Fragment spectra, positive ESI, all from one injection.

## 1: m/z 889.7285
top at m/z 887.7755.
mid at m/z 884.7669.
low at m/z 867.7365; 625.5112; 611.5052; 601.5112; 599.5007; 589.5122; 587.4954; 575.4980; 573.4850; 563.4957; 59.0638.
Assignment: Best ion formula, uncertain: C58H97O6+. This scan alone may not settle the call. Much of the strong signal is not assigned to this ion. Eluted at 10.1 min.

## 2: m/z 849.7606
top at m/z 849.7604 [C52H101N2O6+ precursor].
mid at m/z 829.7235; 576.4968 [C36H66NO4+]; 575.4914 [C36H65NO4+•].
low at m/z 832.7324; 578.5115 [C36H68NO4+]; 577.5075 [C36H67NO4+•]; 574.4872; 573.4834 [C32H65N2O6+]; 553.5071; 552.4992 [C34H66NO4+]; 551.4938; 550.4855 [C34H64NO4+]; 549.4775 [C34H63NO4+•].
Assignment: Best ion formula, uncertain: C52H101N2O6+. Another ion of the same compound would help confirm this. Confidence 0.75. Eluted at 10.2 min.

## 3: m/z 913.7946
top at m/z 913.7916 [C57H105N2O6+ precursor].
mid at m/z 623.5013 [C36H67N2O6+]; 575.5007; 551.5028 [C35H67O4+]; 59.0638.
low at m/z 910.9016; 896.7672 [C57H102NO6+ loss of NH3]; 879.7410; 625.5190 [C41H69O4+]; 599.4979 [C34H67N2O6+]; 597.4821 [C34H65N2O6+]; 577.5164; 549.4830 [C30H65N2O6+]; 313.2747 [C19H37O3+].
Assignment: Best ion formula, uncertain: C57H105N2O6+. Confidence 0.56. Eluted at 10.2 min.

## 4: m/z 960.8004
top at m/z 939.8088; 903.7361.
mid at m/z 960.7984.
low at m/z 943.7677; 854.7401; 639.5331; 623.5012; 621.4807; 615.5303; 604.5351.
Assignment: Best ion formula, uncertain: C62H106NO6+. This scan alone may not settle the call. Eluted at 10.2 min.

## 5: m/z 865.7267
top at m/z 860.7664.
high at m/z 587.5021; 575.5013; 563.5009; 561.4844.
mid at m/z 603.5275; 601.5145 [C37H70NaO4+]; 589.5165; 573.4848; 59.0635.
low at m/z 843.7430; 577.5168; 565.5162; 549.4873.
Assignment: Best ion formula, uncertain: C54H98NaO6+. Another ion of the same compound would help confirm this. Confidence 0.82. Eluted at 10.3 min.

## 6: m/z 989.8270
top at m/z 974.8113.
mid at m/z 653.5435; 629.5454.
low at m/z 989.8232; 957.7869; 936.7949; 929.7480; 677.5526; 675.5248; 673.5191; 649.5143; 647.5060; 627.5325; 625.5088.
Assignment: Best ion formula, uncertain: C63H109N2O6+. Another ion of the same compound would help confirm this. Eluted at 10.3 min.

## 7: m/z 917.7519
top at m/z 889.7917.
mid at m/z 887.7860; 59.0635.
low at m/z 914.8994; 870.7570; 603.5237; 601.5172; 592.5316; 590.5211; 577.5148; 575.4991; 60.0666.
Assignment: Ion formula C58H102NaO6+; adduct and structure open. Another ion of the same compound would help confirm this. Much of the strong signal is not assigned to this ion. Eluted at 10.3 min.

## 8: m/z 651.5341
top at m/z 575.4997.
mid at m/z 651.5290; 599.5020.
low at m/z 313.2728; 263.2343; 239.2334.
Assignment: Likely inorganic or metal-containing ion. Confidence 0.65. Eluted at 10.4 min.

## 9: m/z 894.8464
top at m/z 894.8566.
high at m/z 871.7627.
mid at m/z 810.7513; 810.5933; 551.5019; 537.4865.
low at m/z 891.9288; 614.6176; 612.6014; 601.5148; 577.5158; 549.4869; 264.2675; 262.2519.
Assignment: Best ion formula, uncertain: C56H112NO6+. Eluted at 10.4 min.

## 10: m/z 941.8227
top at m/z 579.5317 [C37H71O4+].
high at m/z 941.8233 [C59H109N2O6+ precursor]; 651.5322 [C38H71N2O6+]; 623.4997 [C36H67N2O6+].
mid at m/z 924.7981 [C59H106NO6+ loss of NH3].
low at m/z 907.7690; 856.7401; 603.5365; 577.5183; 341.3045; 313.2723; 311.2392; 293.2265; 59.0637.
Assignment: Best ion formula, uncertain: C59H109N2O6+. Confidence 0.65. Eluted at 10.5 min.

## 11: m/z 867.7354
top at m/z 577.5159 [C37H69O4+].
high at m/z 551.5001 [C35H67O4+].
mid at m/z 867.7394 [C56H99O6+ precursor].
low at m/z 605.5444; 579.5305; 549.4842 [C35H65O4+]; 313.2737; 265.2525; 247.2420; 239.2367 [C16H31O+].
Assignment: Best ion formula, uncertain: C56H99O6+. This scan alone may not settle the call. Confidence 0.66. Eluted at 10.5 min.

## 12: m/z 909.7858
top at m/z 909.7844 [C59H105O6+ precursor]; 893.7613 [C58H101O6+ loss of CH4].
mid at m/z 891.8098.
low at m/z 892.7905; 653.5474; 627.5322; 625.5114; 612.5408; 605.5519; 591.5312; 579.5320; 577.5172 [C37H69O4+]; 562.5222; 315.2679.
Assignment: Best ion formula, uncertain: C59H105O6+. Eluted at 10.5 min.

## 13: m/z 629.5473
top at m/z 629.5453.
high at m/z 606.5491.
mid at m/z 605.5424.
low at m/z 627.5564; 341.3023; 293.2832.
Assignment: Likely inorganic or metal-containing ion. Confidence 0.65. Eluted at 10.7 min.

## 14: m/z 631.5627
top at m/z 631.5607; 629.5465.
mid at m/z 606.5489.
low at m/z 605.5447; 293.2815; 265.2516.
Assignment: Likely inorganic or metal-containing ion. Confidence 0.80. Eluted at 10.7 min.

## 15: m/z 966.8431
top at m/z 966.8430 [C62H112NO6+ precursor]; 940.8264 [C60H110NO6+ loss of C2H2]; 895.7664 [C57H101NO6+•].
mid at m/z 884.7692 [C56H102NO6+ loss of C6H10]; 619.5593.
low at m/z 949.8138; 923.8055; 869.7616; 653.5540; 645.5787 [C42H77O4+]; 639.5410; 625.5113; 621.5862; 593.5480 [C38H73O4+].
Assignment: Best ion formula, uncertain: C62H112NO6+. Confidence 0.74. Eluted at 10.7 min.

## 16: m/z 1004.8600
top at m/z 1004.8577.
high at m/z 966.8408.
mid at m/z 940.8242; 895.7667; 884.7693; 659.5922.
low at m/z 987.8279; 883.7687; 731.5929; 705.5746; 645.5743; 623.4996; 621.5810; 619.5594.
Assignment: Best ion formula, uncertain: C65H114NO6+. Eluted at 10.7 min.

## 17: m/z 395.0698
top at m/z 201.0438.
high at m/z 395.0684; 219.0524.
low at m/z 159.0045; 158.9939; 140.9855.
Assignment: Tentative formulas, best first: C17H19N2O5S2+, score 0.11. Eluted at 10.7 min.

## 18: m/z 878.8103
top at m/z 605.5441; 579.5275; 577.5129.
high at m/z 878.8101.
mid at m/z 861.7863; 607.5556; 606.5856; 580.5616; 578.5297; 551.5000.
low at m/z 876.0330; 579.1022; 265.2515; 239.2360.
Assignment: Ion formula C55H108NO6+; adduct and structure open. This scan alone may not settle the call. Eluted at 10.7 min.

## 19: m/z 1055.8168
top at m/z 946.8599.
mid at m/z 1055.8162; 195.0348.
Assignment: Best ion formula, uncertain: C66H112NaO8+. Another ion of the same compound would help confirm this. Much of the strong signal is not assigned to this ion. Eluted at 10.8 min.

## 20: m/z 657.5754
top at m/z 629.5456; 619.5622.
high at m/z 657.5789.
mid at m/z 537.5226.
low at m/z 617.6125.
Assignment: Likely inorganic or metal-containing ion. Confidence 0.65. Eluted at 10.9 min.

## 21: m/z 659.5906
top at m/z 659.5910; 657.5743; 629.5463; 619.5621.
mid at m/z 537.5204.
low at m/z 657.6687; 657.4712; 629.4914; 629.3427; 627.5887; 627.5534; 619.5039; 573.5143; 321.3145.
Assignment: Likely inorganic or metal-containing ion. Confidence 0.80. Eluted at 10.9 min.

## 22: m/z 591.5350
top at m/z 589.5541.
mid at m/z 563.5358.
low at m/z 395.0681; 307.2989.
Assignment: Likely inorganic or metal-containing ion. Confidence 0.80. Eluted at 10.9 min.

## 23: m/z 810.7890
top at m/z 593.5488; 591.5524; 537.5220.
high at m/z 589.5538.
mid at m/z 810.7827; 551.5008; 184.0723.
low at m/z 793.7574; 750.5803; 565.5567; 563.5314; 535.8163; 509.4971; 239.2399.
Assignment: Best ion formula, uncertain: C51H104NO5+. Eluted at 10.9 min.

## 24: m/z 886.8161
top at m/z 866.8122; 579.5324 [C37H71O4+].
mid at m/z 603.5287; 601.5154 [C39H69O4+]; 593.5454; 565.5377.
low at m/z 883.9871; 869.7897; 860.7873; 629.5468 [C41H73O4+]; 602.5162; 580.5410; 575.5034; 551.5046.
Assignment: Best ion formula, uncertain: C57H108NO5+. Eluted at 10.9 min.

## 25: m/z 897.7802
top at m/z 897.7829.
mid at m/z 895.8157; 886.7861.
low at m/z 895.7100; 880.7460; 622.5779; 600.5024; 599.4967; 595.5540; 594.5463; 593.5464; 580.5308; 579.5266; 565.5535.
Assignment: Best ion formula, uncertain: C56H106NaO6+. Another ion of the same compound would help confirm this. Eluted at 10.9 min.

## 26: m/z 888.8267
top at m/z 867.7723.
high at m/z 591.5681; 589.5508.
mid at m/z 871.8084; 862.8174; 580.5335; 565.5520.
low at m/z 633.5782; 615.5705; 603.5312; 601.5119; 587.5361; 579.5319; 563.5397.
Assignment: Best ion formula, uncertain: C57H108NO5+. The selected precursor is its M+2 isotope peak. Eluted at 11.0 min.

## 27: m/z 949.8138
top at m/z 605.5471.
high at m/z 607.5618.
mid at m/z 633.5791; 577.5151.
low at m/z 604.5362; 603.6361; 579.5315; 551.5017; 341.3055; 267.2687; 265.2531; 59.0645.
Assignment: Best ion formula, uncertain: C60H110NaO6+. Eluted at 11.0 min.

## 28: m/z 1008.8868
top at m/z 1008.8889 [C65H118NO6+ precursor]; 687.6247 [C45H83O4+].
high at m/z 685.6092 [C45H81O4+]; 601.5154 [C39H69O4+].
mid at m/z 984.8932; 967.8596 [C62H113NO6+•].
low at m/z 991.8602; 713.6427 [C47H85O4+]; 711.6247 [C47H83O4+]; 683.5922; 661.6097; 623.4974; 603.5294; 573.4857 [C37H65O4+].
Assignment: Best ion formula, uncertain: C65H118NO6+. Confidence 0.82. Eluted at 11.0 min.

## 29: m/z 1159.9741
top at m/z 1159.9753 [C73H132NaO8+ precursor].
mid at m/z 946.8732; 673.6047; 649.6065 [C40H82NaO4+].
low at m/z 1156.2866; 965.8480; 903.7409 [C57H100NaO6+]; 877.7172; 675.6240; 647.5941; 645.5774; 631.5603; 603.5317; 575.4991.
Assignment: [M+Na]+ of C73H132O8; a weak lead is CCCCCC=CCC=CCCCCCCCC(=O)OCC(COC(=O)CCCCCCCC=CCC=CCCCCC)OC(=O)CCCCCC(CCCCCCCCCCC)OC(=O)CCCCCCCCCCCCCCC or something close to it. Likely class: Glycerolipids. Another ion of the same compound would help confirm this. Confidence 0.52. Eluted at 11.1 min.

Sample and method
Organism or sample type: Rattus norvegicus
Preparation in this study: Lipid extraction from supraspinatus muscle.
Setting: right shoulder
Material: supraspinatus muscle
Health: rotator cuff tear
Time: 60 days after surgery
Project: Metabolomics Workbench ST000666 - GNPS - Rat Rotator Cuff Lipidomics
Tags: Metabolomics Workbench, ST000666, MS analysis
